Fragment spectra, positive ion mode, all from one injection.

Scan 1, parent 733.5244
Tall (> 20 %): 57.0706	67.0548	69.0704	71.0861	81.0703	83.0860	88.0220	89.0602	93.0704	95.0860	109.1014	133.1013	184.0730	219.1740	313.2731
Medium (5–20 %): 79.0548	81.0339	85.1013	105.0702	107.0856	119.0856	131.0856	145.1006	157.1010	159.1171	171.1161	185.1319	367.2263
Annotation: Fragments with one fitting formula: 159.1171 C12H15+, 157.1010 C12H13+, 133.1013 C10H13+, 131.0856 C10H11+, 119.0856 C9H11+, 109.1014 C8H13+, 107.0856 C8H11+, 105.0702 C8H9+, 95.0860 C7H11+, 93.0704 C7H9+, 89.0602 C4H9O2+, 85.1013 C6H13+, 83.0860 C6H11+, 81.0703 C6H9+, 81.0339 C5H5O+, 71.0861 C5H11+. No confident formula. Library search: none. Elutes at 3299 s.

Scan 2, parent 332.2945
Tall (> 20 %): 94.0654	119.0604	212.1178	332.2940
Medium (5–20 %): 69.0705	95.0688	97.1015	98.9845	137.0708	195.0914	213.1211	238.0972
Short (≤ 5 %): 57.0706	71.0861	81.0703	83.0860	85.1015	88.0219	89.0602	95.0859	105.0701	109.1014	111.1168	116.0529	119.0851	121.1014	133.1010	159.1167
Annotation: [M+H]+ of C22H37NO; a weak lead is N-phenylhexadecanamide, CCCCCCCCCCCCCCCC(=O)Nc1ccccc1 or something close to it. (p = 0.52). Elutes at 3303 s.
Ranked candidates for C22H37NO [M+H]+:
52% N-phenylhexadecanamide, CCCCCCCCCCCCCCCC(=O)Nc1ccccc1
48% other
Fragment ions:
57.0706 = C4H9+
69.0705 = C5H9+
81.0703 = C6H9+
94.0654 = C6H8N+
97.1015 = C7H13+
133.1010 = C10H13+ (loss of C12H25NO)
332.2940 = C22H38NO+ precursor

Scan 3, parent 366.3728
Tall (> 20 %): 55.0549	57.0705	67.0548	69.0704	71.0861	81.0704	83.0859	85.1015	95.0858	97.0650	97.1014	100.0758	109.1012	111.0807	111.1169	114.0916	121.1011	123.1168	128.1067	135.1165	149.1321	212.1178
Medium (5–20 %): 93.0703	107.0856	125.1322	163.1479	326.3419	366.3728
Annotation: C24H48NO+; most likely C24H47NO as [M+H]+. No structure assigned. (p = 0.95). Elutes at 3307 s.
Fragment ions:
55.0549 = C4H7+
57.0705 = C4H9+
67.0548 = C5H7+
69.0704 = C5H9+
71.0861 = C5H11+
81.0704 = C6H9+
83.0859 = C6H11+
85.1015 = C6H13+
93.0703 = C7H9+
95.0858 = C7H11+
97.0650 = C6H9O+
97.1014 = C7H13+
100.0758 = C5H10NO+
107.0856 = C8H11+
109.1012 = C8H13+
111.0807 = C7H11O+
111.1169 = C8H15+
114.0916 = C6H12NO+
121.1011 = C9H13+
123.1168 = C9H15+
125.1322 = C9H17+
128.1067 = C7H14NO+
135.1165 = C10H15+
149.1321 = C11H17+
163.1479 = C12H19+
326.3419 = C21H44NO+ (loss of C3H4)
366.3728 = C24H48NO+ precursor

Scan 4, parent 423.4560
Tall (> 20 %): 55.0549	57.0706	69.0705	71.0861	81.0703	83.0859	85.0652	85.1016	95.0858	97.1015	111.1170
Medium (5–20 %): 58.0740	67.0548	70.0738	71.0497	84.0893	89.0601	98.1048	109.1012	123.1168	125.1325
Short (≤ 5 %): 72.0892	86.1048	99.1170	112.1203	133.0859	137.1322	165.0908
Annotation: C29H59O+; most likely C29H58O as [M+H]+. No structure assigned. (p = 0.77). Elutes at 3313 s.
Fragment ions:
55.0549 = C4H7+
57.0706 = C4H9+
67.0548 = C5H7+
69.0705 = C5H9+
71.0497 = C4H7O+
71.0861 = C5H11+
81.0703 = C6H9+
83.0859 = C6H11+
85.0652 = C5H9O+
85.1016 = C6H13+
95.0858 = C7H11+
97.1015 = C7H13+
109.1012 = C8H13+
111.1170 = C8H15+
123.1168 = C9H15+
125.1325 = C9H17+
137.1322 = C10H17+

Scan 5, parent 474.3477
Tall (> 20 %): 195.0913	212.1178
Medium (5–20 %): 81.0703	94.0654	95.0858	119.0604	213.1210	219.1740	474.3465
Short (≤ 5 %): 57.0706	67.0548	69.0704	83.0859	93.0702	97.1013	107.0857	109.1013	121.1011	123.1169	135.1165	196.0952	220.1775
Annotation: Fragments with one fitting formula: 119.0604 C7H7N2+, 95.0858 C7H11+, 94.0654 C6H8N+, 81.0703 C6H9+. No confident formula. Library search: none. Elutes at 3301 s.

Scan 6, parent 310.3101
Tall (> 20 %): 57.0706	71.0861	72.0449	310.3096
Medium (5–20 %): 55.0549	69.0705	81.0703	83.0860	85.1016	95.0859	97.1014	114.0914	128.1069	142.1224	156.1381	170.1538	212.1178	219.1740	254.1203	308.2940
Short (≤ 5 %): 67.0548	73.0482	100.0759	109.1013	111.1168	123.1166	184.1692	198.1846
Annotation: C20H40NO+; most likely C20H39NO as [M+H]+. No structure assigned. (p = 0.71). Elutes at 3313 s.
Fragment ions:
55.0549 = C4H7+
57.0706 = C4H9+
67.0548 = C5H7+
69.0705 = C5H9+
71.0861 = C5H11+
72.0449 = C3H6NO+
81.0703 = C6H9+
83.0860 = C6H11+
85.1016 = C6H13+
95.0859 = C7H11+
97.1014 = C7H13+
100.0759 = C5H10NO+
109.1013 = C8H13+
111.1168 = C8H15+ (loss of C12H25NO)
114.0914 = C6H12NO+ (loss of C14H28)
123.1166 = C9H15+ (loss of C11H25NO)
128.1069 = C7H14NO+ (loss of C13H26)
142.1224 = C8H16NO+ (loss of C12H24)
156.1381 = C9H18NO+ (loss of C11H22)
170.1538 = C10H20NO+ (loss of C10H20)
184.1692 = C11H22NO+ (loss of C9H18)
198.1846 = C12H24NO+ (loss of C8H16)
310.3096 = C20H40NO+ precursor

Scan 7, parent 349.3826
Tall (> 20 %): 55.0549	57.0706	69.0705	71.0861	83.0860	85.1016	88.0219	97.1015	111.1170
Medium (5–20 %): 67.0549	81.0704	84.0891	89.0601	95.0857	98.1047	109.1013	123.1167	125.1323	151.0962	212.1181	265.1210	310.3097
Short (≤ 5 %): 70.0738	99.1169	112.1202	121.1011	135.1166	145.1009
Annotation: Ion formula probably C25H49+. (p = 0.59). Elutes at 3305 s.
Fragment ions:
55.0549 = C4H7+
57.0706 = C4H9+
67.0549 = C5H7+
69.0705 = C5H9+
71.0861 = C5H11+
81.0704 = C6H9+
83.0860 = C6H11+
85.1016 = C6H13+
95.0857 = C7H11+
97.1015 = C7H13+
109.1013 = C8H13+
111.1170 = C8H15+
123.1167 = C9H15+
125.1323 = C9H17+

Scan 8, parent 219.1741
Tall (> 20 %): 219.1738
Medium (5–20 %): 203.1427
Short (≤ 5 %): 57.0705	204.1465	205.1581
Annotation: C15H23O+; most likely C15H22O as [M+H]+. No structure assigned. (p = 0.80). Elutes at 3310 s.
Ranked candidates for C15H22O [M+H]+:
7% 3,5-Di-tert-butylbenzaldehyde, CC(C)(C)c1cc(C=O)cc(C(C)(C)C)c1
4% 3,3-dimethyl-1-(4-propan-2-ylphenyl)butan-1-one, CC(C)c1ccc(C(=O)CC(C)(C)C)cc1
3% 2,2,3,4,5,6,7-heptamethyl-4H-1-benzofuran, CC1=C2OC(C)(C)C(C)=C2C(C)C(C)=C1C
86% other
Fragment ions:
57.0705 = C4H9+ (loss of C11H14O)
203.1427 = C14H19O+ (loss of CH4)
205.1581 = C14H21O+ (loss of CH2)
219.1738 = C15H23O+ precursor

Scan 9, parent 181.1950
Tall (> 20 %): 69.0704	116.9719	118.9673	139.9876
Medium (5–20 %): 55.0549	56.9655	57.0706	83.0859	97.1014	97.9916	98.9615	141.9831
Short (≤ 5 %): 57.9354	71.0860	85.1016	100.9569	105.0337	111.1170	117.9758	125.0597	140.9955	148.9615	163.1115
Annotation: Ion formula probably C13H25+. Some main peaks are unassigned, so the spectrum may be mixed. Elutes at 3301 s.

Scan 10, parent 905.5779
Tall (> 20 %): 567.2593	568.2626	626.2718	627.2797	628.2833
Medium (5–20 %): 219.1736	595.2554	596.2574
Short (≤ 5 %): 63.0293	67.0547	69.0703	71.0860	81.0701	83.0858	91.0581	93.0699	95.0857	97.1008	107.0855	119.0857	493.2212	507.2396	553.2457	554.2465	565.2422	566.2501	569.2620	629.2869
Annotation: Ion formula probably C55H77N4O7+. Elutes at 3307 s.

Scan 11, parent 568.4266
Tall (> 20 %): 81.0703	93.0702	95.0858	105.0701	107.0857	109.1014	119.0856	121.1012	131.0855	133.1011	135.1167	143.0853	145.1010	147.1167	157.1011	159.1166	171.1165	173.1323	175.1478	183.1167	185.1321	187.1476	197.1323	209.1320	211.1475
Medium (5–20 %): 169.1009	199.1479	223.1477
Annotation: Fragments with one fitting formula: 173.1323 C13H17+, 169.1009 C13H13+, 159.1166 C12H15+, 157.1011 C12H13+, 147.1167 C11H15+, 145.1010 C11H13+, 143.0853 C11H11+, 135.1167 C10H15+, 133.1011 C10H13+, 131.0855 C10H11+, 121.1012 C9H13+, 119.0856 C9H11+, 109.1014 C8H13+, 107.0857 C8H11+, 105.0701 C8H9+, 95.0858 C7H11+, 93.0702 C7H9+, 81.0703 C6H9+. No confident formula. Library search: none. Elutes at 3305 s.

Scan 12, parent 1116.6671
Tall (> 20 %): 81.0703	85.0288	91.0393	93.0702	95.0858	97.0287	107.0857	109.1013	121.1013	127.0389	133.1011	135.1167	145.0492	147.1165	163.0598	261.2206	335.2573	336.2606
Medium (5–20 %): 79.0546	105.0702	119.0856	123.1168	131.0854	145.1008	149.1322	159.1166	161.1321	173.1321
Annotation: Fragments with one fitting formula: 159.1166 C12H15+, 149.1322 C11H17+, 147.1165 C11H15+, 135.1167 C10H15+, 133.1011 C10H13+, 131.0854 C10H11+, 127.0389 C6H7O3+, 123.1168 C9H15+, 121.1013 C9H13+, 119.0856 C9H11+, 109.1013 C8H13+, 107.0857 C8H11+, 105.0702 C8H9+, 97.0287 C5H5O2+, 95.0858 C7H11+, 93.0702 C7H9+, 91.0393 C3H7O3+, 85.0288 C4H5O2+, 81.0703 C6H9+, 79.0546 C6H7+. No confident formula. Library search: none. Elutes at 3302 s.

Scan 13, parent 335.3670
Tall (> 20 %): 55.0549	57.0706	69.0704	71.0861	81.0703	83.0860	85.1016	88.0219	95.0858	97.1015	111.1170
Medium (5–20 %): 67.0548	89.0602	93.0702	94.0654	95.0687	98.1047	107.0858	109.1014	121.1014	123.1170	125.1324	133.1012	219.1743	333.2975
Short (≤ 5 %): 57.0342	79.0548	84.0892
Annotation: Ion formula probably C24H47+. (p = 0.81). Elutes at 3304 s.
Fragment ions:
55.0549 = C4H7+
57.0706 = C4H9+
67.0548 = C5H7+
69.0704 = C5H9+
71.0861 = C5H11+
81.0703 = C6H9+
83.0860 = C6H11+
85.1016 = C6H13+
95.0858 = C7H11+
97.1015 = C7H13+
109.1014 = C8H13+
111.1170 = C8H15+
123.1170 = C9H15+
125.1324 = C9H17+

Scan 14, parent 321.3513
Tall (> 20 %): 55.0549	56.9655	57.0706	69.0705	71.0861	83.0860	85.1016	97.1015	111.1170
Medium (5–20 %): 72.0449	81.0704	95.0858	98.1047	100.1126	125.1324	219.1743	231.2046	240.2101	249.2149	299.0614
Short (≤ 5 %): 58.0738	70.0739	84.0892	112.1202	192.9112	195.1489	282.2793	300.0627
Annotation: Ion formula probably C23H45+. (p = 0.59). Elutes at 3303 s.
Fragment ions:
55.0549 = C4H7+
57.0706 = C4H9+
69.0705 = C5H9+
71.0861 = C5H11+
81.0704 = C6H9+
83.0860 = C6H11+
85.1016 = C6H13+
95.0858 = C7H11+
97.1015 = C7H13+
111.1170 = C8H15+
125.1324 = C9H17+ (loss of C14H28)

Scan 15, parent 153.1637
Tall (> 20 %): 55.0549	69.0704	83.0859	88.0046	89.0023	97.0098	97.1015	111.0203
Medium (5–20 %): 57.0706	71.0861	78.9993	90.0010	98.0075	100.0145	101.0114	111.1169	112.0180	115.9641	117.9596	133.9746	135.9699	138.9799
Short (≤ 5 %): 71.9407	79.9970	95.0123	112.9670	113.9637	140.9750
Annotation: Ion formula probably C11H21+. Some main peaks are unassigned, so the spectrum may be mixed. Elutes at 3313 s.

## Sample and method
Species: Nelumbo nucifera
Mass spectrometer: Q Exactive
Study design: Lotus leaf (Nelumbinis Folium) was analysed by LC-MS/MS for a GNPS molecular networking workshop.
This injection: method: Q Exactive; material: leaf
Data set: Workshop molecular network
Repository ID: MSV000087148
